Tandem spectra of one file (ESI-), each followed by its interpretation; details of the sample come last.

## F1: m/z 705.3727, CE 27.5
[59.014]=34
[61.988]=69
[71.014]=35
[81.035]=12
[83.050]=44 C5H7O-
[85.029]=12
[89.025]=18
[101.025]=24
[113.025]=16
[163.113]=36
[165.129]=20
[171.103]=15
[209.118]=1000 C12H17O3-
[210.122]=66
[227.129]=159 C12H19O4-
[235.082]=18
[253.093]=60 C9H17O8-
[445.207]=17
Assignment: Ion formula probably C34H57O15-.

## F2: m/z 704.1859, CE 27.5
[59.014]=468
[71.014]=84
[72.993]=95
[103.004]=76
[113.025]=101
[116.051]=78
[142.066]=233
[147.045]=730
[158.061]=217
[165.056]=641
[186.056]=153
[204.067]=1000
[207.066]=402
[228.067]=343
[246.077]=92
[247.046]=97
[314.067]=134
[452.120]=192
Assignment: By mass alone: 142.066 C10H8N-, 116.051 C8H6N-, 113.025 C5H5O3-, 103.004 C3H3O4-, 72.993 C2HO3-, 71.014 C3H3O2-, 59.014 C2H3O2-. Ranked ion formulas (unconfirmed): C29H38NO17S-, score 0.10.

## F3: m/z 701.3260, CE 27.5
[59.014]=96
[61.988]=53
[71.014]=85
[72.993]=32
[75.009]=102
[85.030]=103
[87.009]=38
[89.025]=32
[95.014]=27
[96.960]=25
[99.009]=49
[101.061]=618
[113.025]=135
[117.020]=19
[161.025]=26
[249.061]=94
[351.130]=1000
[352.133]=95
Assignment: By mass alone: 113.025 C5H5O3-, 101.061 C5H9O2-, 85.030 C4H5O2-, 75.009 C2H3O3-, 71.014 C3H3O2-, 59.014 C2H3O2-.

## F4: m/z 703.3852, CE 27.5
[51.907]=142
[61.988]=1000
[163.203]=140
[277.214]=268 C13H29N2O4-
[280.824]=140
[331.939]=149
[677.834]=170
[683.924]=166
Assignment: Ion formula probably C43H51N4O5-.

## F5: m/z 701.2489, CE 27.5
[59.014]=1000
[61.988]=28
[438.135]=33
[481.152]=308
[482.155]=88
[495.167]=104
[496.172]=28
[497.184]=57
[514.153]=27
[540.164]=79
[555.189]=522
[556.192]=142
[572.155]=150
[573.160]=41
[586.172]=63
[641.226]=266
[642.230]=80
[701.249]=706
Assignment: Ranked ion formulas (unconfirmed): C36H40F3N2O7S-, score 0.53; C39H37ClF3N4O3-, score 0.26. The first would be C36H41F3N2O7S as [M-H]-. If C36H40F3N2O7S-: assigned ions: 586.172 C30H30F2NO7S-, 572.155 C29H28F2NO7S-, 540.164 C29H25F3NO6-, 59.014 C2H3O2-.

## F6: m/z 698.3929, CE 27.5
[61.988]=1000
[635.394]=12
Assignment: Ion formula probably C39H56NO10-.

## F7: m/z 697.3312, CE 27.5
[59.014]=266 C2H3O2-
[61.988]=329
[71.014]=186 C3H3O2-
[73.030]=63 C3H5O2-
[83.014]=42 C4H3O2-
[85.030]=111 C4H5O2-
[89.025]=47 C3H5O3-
[99.009]=32
[101.025]=163 C4H5O3-
[113.025]=86 C5H5O3-
[161.025]=24
[193.051]=23
[449.275]=36
[535.197]=24
[593.318]=106 C28H49O13-
[611.330]=157 C28H51O14- (C3H2O3 lost)
[653.340]=1000 C30H53O15- (CO2 lost)
[654.343]=194
Assignment: Ion formula probably C31H53O17-.

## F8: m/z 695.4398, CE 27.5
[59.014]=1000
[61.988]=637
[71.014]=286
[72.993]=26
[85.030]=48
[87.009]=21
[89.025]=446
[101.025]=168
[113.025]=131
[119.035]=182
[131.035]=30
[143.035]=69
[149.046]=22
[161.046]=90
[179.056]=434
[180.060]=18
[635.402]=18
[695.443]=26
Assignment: By mass alone: 161.046 C6H9O5-, 143.035 C6H7O4-, 119.035 C4H7O4-, 113.025 C5H5O3-, 101.025 C4H5O3-, 89.025 C3H5O3-, 71.014 C3H3O2-, 59.014 C2H3O2-. Possible markers: 89.025 (lactate). Ranked ion formulas (unconfirmed): C37H64N2O8P-, score 0.27.

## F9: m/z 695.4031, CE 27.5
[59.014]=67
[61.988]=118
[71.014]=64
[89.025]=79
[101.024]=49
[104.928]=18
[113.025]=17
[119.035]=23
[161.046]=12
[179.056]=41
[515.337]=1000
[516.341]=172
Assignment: By mass alone: 89.025 C3H5O3-, 71.014 C3H3O2-, 59.014 C2H3O2-. Ranked ion formulas (unconfirmed): C36H60N2O9P-, score 0.20.

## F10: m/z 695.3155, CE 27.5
[59.014]=324 C2H3O2-
[61.988]=978
[71.014]=237 C3H3O2-
[73.029]=83 C3H5O2-
[83.014]=55 C4H3O2-
[85.030]=119 C4H5O2-
[89.025]=74 C3H5O3-
[101.025]=211 C4H5O3-
[113.025]=94 C5H5O3-
[161.025]=57 C9H5O3-
[171.103]=61 C9H15O3-
[209.119]=72 C12H17O3-
[447.260]=78 C22H39O9-
[473.331]=60
[591.303]=132 C28H47O13-
[609.314]=145 C28H49O14- (C3H2O3 lost)
[651.325]=1000 C30H51O15- (CO2 lost)
[652.328]=212
Assignment: Ion formula probably C31H51O17-.

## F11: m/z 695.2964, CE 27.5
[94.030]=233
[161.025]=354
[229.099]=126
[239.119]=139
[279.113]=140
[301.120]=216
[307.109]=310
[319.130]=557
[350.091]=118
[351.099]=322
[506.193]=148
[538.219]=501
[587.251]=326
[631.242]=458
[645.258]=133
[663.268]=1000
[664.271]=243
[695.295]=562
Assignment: By mass alone: 94.030 C5H4NO-.

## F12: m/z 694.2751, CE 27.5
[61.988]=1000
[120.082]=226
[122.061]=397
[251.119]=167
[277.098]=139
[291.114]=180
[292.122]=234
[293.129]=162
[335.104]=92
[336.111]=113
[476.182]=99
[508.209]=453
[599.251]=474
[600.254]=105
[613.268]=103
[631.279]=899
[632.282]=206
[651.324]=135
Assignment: By mass alone: 122.061 C7H8NO-, 120.082 C8H10N-.

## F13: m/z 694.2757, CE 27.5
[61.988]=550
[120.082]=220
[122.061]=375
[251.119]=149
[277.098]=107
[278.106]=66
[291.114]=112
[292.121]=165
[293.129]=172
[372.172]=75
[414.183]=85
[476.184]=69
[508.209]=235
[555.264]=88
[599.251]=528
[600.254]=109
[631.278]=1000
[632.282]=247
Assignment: By mass alone: 122.061 C7H8NO-, 120.082 C8H10N-.

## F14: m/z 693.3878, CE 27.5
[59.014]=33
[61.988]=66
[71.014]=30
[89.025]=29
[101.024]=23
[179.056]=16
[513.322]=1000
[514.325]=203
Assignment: Ranked ion formulas (unconfirmed): C36H58N2O9P-, score 0.21.

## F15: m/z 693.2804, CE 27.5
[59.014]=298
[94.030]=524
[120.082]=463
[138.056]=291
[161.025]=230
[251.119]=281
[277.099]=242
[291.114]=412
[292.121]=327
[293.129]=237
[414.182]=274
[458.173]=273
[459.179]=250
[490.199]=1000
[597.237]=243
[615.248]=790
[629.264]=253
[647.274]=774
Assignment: By mass alone: 138.056 C7H8NO2-, 120.082 C8H10N-, 94.030 C5H4NO-, 59.014 C2H3O2-.

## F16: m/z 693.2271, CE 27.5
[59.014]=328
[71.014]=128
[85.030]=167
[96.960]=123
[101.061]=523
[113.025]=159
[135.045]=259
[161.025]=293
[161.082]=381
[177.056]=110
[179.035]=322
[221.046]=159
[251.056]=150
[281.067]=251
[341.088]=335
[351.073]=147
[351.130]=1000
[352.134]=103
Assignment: By mass alone: 161.082 C7H13O4-, 113.025 C5H5O3-, 101.061 C5H9O2-, 85.030 C4H5O2-, 71.014 C3H3O2-, 59.014 C2H3O2-. Possible markers: 113.025 (hexuronic acid or hexose fragment). Ranked ion formulas (unconfirmed): C26H45O19S-, score 0.15.

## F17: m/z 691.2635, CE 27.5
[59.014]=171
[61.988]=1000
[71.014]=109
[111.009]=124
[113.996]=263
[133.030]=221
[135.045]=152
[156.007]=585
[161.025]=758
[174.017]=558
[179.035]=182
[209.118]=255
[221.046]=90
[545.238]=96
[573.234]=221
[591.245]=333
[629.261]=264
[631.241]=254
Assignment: By mass alone: 111.009 C5H3O3-, 71.014 C3H3O2-, 59.014 C2H3O2-.

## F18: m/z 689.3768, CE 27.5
[55.019]=30
[59.014]=174 C2H3O2-
[61.988]=50
[71.014]=408 C3H3O2-
[73.030]=138 C3H5O2-
[83.014]=62 C4H3O2-
[85.030]=191 C4H5O2-
[89.024]=76 C3H5O3-
[95.014]=31
[99.009]=45 C4H3O3-
[101.025]=313 C4H5O3-
[113.025]=167 C5H5O3-
[159.030]=31
[161.046]=139 C6H9O5-
[467.301]=78 C26H43O7-
[629.355]=1000 C32H53O12- (C2H4O2 lost)
[630.359]=188
[653.412]=42
Assignment: Ion formula probably C34H57O14-.

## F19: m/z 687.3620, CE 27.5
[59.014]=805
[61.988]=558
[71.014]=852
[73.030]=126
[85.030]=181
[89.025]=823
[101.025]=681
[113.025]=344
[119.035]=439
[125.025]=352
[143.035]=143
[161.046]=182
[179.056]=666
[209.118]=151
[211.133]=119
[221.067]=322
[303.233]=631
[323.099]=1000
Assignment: By mass alone: 161.046 C6H9O5-, 143.035 C6H7O4-, 125.025 C6H5O3-, 119.035 C4H7O4-, 113.025 C5H5O3-, 101.025 C4H5O3-, 89.025 C3H5O3-, 85.030 C4H5O2-, 73.030 C3H5O2-, 71.014 C3H3O2-, 59.014 C2H3O2-. Possible markers: 161.046 (hexose fragment), 113.025 (hexuronic acid or hexose fragment), 89.025 (lactate).

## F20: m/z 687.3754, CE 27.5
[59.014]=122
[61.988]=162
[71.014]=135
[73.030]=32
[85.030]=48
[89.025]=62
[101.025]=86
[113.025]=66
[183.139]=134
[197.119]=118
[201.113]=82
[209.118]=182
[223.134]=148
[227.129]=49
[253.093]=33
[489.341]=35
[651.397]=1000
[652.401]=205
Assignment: By mass alone: 113.025 C5H5O3-, 101.025 C4H5O3-, 89.025 C3H5O3-, 71.014 C3H3O2-, 59.014 C2H3O2-.

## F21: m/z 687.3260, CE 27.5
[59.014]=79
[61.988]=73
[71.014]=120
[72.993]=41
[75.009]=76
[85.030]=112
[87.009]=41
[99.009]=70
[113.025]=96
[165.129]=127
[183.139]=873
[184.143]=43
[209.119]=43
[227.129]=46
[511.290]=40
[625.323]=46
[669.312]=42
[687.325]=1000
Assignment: By mass alone: 165.129 C11H17O-, 113.025 C5H5O3-, 99.009 C4H3O3-, 85.030 C4H5O2-, 75.009 C2H3O3-, 71.014 C3H3O2-, 59.014 C2H3O2-.

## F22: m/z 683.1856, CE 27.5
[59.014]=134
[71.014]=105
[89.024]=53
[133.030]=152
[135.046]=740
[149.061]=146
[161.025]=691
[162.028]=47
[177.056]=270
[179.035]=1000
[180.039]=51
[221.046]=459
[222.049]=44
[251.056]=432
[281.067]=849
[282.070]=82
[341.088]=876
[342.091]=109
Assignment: Possibly a dimer of the ion at 341.088. By mass alone: 89.024 C3H5O3-, 71.014 C3H3O2-, 59.014 C2H3O2-.

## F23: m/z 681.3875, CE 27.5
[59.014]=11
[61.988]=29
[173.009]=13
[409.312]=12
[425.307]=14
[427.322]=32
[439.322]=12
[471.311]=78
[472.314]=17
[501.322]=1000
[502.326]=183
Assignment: Ranked ion formulas (unconfirmed): C35H58N2O9P-, score 0.13.

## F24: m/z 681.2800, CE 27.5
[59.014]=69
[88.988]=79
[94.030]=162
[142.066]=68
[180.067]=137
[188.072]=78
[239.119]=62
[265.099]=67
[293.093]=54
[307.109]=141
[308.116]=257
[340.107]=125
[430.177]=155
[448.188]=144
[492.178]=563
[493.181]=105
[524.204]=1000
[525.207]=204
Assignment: By mass alone: 142.066 C10H8N-, 94.030 C5H4NO-, 59.014 C2H3O2-.

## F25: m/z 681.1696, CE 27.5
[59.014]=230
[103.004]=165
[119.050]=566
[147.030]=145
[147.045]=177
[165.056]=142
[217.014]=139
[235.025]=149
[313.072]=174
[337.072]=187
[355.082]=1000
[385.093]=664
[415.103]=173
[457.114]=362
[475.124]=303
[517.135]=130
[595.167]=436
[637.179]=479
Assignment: By mass alone: 147.030 C5H7O5-, 103.004 C3H3O4-, 59.014 C2H3O2-.

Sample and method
Organism listed for the study: Ziziphus jujuba
Instrument: Q Exactive
Data set: Reference metabolome of Ziziphus jujuba, several tissues, redundant spectra removed
